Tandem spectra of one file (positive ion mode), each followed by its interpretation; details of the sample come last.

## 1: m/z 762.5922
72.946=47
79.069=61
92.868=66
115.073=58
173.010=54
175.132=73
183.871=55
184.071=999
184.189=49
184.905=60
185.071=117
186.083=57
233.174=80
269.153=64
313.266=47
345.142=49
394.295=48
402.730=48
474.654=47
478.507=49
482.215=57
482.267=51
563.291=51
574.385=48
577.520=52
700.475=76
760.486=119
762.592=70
Composition C42H85NO8P+; not identified further. A better scan would help confirm this. Retention time: 762 s.

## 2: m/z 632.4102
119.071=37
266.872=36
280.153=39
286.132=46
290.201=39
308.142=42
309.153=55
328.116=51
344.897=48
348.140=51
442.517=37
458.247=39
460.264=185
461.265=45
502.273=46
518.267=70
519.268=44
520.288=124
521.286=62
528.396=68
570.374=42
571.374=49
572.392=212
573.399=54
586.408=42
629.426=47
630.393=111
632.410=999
Neutral losses: CH2O2 to 586.408, C2H4O2 to 572.392. Tentative formulas, best first: C31H58N3O10+ (score 0.10, explains 83%). Retention time: 731 s.

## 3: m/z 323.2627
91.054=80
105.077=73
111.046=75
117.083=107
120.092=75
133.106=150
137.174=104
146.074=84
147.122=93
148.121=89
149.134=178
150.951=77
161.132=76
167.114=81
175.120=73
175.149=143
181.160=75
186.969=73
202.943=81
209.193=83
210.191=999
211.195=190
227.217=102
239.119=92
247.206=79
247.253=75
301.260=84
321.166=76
Low-mass fragments fit 147.122 C5H15N4O+, 91.054 C7H7+. Retention time: 587 s.

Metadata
Sample origin: Homo sapiens
Instrument: maXis
Study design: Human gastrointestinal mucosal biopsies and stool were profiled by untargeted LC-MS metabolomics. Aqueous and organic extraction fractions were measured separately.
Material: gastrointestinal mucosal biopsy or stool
Method: aqueous extract, maXis
Title: Human dataset
